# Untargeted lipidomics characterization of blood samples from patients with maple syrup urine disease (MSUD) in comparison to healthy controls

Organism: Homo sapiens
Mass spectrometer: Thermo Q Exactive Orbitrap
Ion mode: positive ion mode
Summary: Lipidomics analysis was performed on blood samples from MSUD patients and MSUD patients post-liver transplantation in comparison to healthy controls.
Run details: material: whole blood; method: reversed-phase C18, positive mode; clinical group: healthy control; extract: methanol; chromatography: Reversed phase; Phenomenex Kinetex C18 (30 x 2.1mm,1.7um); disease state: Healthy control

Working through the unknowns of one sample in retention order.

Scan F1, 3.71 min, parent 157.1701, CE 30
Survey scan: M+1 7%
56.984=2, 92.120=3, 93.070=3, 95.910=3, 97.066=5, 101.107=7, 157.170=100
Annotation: Tentative composition C9H21N2+.

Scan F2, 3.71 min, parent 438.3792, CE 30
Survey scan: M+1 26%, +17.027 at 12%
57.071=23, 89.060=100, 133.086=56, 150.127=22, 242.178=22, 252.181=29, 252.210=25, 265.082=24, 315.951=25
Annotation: Tentative composition C23H52NO6+.
Assigned peaks: 57.071 C4H9+; 252.181 C11H26NO5+ loss of C12H26O

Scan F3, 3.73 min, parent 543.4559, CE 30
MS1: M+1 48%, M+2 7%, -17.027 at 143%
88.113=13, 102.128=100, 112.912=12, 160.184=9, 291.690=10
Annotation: Tentative composition C27H63N2O8+. Another ion of the same compound would help confirm this.
Assigned peaks: 88.113 C5H14N+; 102.128 C6H16N+

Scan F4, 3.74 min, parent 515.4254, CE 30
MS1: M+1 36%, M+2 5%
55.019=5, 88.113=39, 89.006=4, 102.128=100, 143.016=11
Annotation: Fragments with one fitting formula: 102.128 C6H16N+, 88.113 C5H14N+.

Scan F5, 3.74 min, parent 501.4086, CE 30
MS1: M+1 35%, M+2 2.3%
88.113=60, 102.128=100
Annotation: Fragments with one fitting formula: 102.128 C6H16N+, 88.113 C5H14N+. Ranked ion formulas (unconfirmed): C28H57N2O3S+ (67% of fragment height).

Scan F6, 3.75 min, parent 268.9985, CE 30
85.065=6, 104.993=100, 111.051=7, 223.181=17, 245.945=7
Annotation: Reads as salt cluster ion (C6H9O6Na4+). This scan alone may not settle the call. The spectrum may be mixed.

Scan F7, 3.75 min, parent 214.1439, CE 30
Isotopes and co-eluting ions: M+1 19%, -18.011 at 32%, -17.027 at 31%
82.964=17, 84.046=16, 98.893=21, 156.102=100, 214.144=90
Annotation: Tentative composition C11H20NO3+.
Assigned peaks: 156.102 C8H14NO2+ loss of C3H6O; 214.144 C11H20NO3+ precursor

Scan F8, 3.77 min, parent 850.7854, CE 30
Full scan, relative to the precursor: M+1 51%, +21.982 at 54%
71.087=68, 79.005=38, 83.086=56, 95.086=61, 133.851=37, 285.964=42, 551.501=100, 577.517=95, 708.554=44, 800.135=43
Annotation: Ion formula C53H104NO6+; adduct and structure open.
